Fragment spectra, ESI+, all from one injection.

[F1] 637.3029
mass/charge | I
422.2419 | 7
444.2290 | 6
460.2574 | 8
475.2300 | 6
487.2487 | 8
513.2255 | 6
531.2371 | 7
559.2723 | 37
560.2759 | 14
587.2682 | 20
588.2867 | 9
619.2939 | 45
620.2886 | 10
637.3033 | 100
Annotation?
Ion formula probably C37H41N4O6+. This scan alone may not settle the call. Retention 10.9 min.

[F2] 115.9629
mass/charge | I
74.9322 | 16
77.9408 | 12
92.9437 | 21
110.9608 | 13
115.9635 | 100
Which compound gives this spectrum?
Reads as inorganic or metal-containing ion. Retention 10.7 min.

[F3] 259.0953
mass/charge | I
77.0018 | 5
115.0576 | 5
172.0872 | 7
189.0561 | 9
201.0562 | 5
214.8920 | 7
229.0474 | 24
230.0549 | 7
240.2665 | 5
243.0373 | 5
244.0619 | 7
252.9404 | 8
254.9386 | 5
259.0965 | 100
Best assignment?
Ion formula C15H15O4+; adduct and structure open. This scan alone may not settle the call. Retention 11.0 min.

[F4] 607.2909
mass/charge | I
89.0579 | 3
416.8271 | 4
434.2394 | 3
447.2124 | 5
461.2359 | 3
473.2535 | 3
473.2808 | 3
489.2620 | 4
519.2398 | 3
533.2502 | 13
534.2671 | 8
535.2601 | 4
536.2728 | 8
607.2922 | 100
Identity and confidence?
Likely formula C36H38N4O5 ([M+H]+, ion C36H39N4O5+). This scan alone may not settle the call. Retention 10.2 min.
Peak formulas, by exact mass: 434.2394 C26H32N3O3+ (C10H7NO2 lost); 519.2398 C32H31N4O3+ (C4H8O2 lost); 533.2502 C33H33N4O3+ (C3H6O2 lost); 534.2671 C34H36N3O3+ (C2H3NO2 lost); 535.2601 C34H35N2O4+ (C2H4N2O lost); 536.2728 C35H38NO4+ (CHN3O lost); 607.2922 precursor

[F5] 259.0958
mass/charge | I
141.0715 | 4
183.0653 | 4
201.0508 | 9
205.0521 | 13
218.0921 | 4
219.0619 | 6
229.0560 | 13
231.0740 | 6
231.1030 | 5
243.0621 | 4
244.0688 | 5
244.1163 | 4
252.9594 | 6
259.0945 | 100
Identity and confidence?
Ion formula probably C15H15O4+. Retention 10.7 min.

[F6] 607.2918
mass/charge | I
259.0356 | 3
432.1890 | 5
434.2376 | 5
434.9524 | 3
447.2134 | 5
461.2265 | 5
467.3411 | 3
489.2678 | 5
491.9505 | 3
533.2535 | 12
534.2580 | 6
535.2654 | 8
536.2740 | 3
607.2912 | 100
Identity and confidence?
Likely formula C36H38N4O5 ([M+H]+, ion C36H39N4O5+). This scan alone may not settle the call. Retention 10.3 min.
Peak formulas, by exact mass: 434.2376 C26H32N3O3+ (C10H7NO2 lost); 533.2535 C33H33N4O3+ (C3H6O2 lost); 535.2654 C33H35N4O3+ (C3H4O2 lost); 536.2740 C35H38NO4+ (CHN3O lost); 607.2912 precursor

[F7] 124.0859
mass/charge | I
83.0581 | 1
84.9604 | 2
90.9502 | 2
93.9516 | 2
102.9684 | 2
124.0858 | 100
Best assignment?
Ion formula probably C6H10N3+. This scan alone may not settle the call. Retention 10.4 min.

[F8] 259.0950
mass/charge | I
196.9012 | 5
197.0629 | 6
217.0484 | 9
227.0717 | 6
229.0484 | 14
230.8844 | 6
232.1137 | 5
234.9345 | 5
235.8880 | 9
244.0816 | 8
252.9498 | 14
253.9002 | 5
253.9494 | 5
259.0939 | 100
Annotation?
Ion formula C15H15O4+; adduct and structure open. This scan alone may not settle the call. Retention 10.8 min.

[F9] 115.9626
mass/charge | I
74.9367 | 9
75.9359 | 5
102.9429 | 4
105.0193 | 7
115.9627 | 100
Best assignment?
Reads as inorganic or metal-containing ion. This scan alone may not settle the call. Retention 11.0 min.

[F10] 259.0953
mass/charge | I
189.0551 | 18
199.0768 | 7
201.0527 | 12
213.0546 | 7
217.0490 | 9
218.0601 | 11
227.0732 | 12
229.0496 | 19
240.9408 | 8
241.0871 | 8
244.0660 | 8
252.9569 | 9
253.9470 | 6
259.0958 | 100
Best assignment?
Ion formula probably C15H15O4+. Retention 11.0 min.

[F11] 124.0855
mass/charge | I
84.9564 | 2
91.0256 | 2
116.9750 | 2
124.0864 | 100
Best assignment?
Reads as inorganic or metal-containing ion. This scan alone may not settle the call. Retention 11.0 min.

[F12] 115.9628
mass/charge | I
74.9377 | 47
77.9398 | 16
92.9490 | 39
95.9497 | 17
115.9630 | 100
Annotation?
Reads as inorganic or metal-containing ion. This scan alone may not settle the call. Retention 10.8 min.

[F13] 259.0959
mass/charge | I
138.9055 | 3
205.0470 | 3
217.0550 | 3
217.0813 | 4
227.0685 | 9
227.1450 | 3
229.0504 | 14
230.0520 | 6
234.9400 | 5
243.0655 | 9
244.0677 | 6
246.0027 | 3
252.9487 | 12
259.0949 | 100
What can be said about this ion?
Ion formula C15H15O4+; adduct and structure open. Retention 10.7 min.

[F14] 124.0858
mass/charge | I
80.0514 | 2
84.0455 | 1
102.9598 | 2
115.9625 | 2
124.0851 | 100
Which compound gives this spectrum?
Ion formula probably C6H10N3+. This scan alone may not settle the call. Retention 11.0 min.

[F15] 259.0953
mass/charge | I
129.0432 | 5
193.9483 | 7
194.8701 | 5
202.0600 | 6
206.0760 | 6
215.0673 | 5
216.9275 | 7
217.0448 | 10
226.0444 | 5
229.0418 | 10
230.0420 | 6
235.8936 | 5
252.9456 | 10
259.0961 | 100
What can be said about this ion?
Ion formula C15H15O4+; adduct and structure open. This scan alone may not settle the call. Retention 11.0 min.

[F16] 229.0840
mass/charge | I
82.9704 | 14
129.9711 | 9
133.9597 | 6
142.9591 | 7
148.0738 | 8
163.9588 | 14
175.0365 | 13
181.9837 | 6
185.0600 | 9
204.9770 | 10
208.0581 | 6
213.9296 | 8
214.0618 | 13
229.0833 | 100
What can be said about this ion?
Ion formula C14H13O3+; adduct and structure open. This scan alone may not settle the call. Retention 10.4 min.

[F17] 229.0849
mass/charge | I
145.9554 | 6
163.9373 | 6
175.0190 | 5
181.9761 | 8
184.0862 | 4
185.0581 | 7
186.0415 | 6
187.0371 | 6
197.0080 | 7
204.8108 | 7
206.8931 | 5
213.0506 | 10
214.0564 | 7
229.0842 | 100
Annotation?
Ion formula C14H13O3+; adduct and structure open. This scan alone may not settle the call. Retention 10.4 min.

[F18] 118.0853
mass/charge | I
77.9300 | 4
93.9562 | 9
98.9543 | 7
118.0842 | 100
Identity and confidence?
Ion formula C5H12NO2+; adduct and structure open. This scan alone may not settle the call. Retention 10.9 min.

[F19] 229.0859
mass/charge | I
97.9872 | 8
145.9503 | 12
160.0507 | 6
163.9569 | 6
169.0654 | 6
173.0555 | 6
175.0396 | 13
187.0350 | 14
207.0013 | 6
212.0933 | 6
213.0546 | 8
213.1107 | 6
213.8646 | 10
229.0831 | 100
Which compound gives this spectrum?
Ion formula probably C14H13O3+. Retention 10.9 min.

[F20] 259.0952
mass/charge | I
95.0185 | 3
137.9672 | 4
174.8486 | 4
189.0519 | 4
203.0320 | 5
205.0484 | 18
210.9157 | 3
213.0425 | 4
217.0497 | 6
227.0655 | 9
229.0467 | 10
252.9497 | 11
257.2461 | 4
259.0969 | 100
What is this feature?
Ion formula probably C15H15O4+. Retention 10.2 min.

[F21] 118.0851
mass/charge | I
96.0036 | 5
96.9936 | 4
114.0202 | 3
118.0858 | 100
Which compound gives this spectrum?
Ion formula C5H12NO2+; adduct and structure open. This scan alone may not settle the call. Retention 11.0 min.

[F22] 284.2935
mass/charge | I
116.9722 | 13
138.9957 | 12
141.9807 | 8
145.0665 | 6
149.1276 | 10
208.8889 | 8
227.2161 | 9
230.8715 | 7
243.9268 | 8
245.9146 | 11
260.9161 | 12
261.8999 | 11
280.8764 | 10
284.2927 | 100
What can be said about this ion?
Ion formula probably C18H38NO+. This scan alone may not settle the call. Retention 10.3 min.

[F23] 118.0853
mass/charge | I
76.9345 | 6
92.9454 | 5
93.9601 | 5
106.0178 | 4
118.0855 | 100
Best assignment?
Ion formula C5H12NO2+; adduct and structure open. This scan alone may not settle the call. Retention 11.0 min.

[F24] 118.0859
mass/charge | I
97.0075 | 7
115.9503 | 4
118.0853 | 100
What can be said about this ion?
Ion formula C5H12NO2+; adduct and structure open. This scan alone may not settle the call. Retention 10.9 min.

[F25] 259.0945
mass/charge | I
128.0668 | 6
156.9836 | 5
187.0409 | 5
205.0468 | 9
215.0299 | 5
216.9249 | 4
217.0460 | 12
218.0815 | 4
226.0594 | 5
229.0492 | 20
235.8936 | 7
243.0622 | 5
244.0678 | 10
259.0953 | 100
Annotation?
Ion formula C15H15O4+; adduct and structure open. This scan alone may not settle the call. Retention 11.1 min.

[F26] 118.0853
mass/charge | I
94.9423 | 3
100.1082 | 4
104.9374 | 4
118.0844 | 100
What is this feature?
Ion formula C5H12NO2+; adduct and structure open. This scan alone may not settle the call. Retention 10.9 min.

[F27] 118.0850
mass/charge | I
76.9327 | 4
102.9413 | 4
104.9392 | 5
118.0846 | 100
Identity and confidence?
Reads as inorganic or metal-containing ion. This scan alone may not settle the call. Retention 10.8 min.

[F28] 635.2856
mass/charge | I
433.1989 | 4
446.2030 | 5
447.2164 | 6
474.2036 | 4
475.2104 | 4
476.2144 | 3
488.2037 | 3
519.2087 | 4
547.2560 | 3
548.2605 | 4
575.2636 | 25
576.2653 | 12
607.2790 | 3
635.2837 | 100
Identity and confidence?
Likely formula C37H38N4O6 ([M+H]+, ion C37H39N4O6+). Likely class: Tetrapyrroles and derivatives. This scan alone may not settle the call. Retention 10.4 min.
Peak formulas, by exact mass: 446.2030 C26H28N3O4+ (C11H11NO2 lost); 476.2144 C27H30N3O5+ (C10H9NO lost); 488.2037 C29H30NO6+ (C8H9N3 lost); 519.2087 C34H31O5+ (C3H8N4O lost); 575.2636 C35H35N4O4+ (C2H4O2 lost); 635.2837 precursor

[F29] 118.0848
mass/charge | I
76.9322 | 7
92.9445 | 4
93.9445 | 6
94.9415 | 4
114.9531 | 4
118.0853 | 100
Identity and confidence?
Reads as inorganic or metal-containing ion. This scan alone may not settle the call. Retention 11.1 min.

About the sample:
Organism or sample type: Citrus sinensis
Instrument: maXis 4G
Preparation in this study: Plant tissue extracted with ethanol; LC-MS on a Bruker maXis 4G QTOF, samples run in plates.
Genotype: rootstock: Swingle
Material: Roots
Strain: Valencia
Hlb disease rating: 3
Data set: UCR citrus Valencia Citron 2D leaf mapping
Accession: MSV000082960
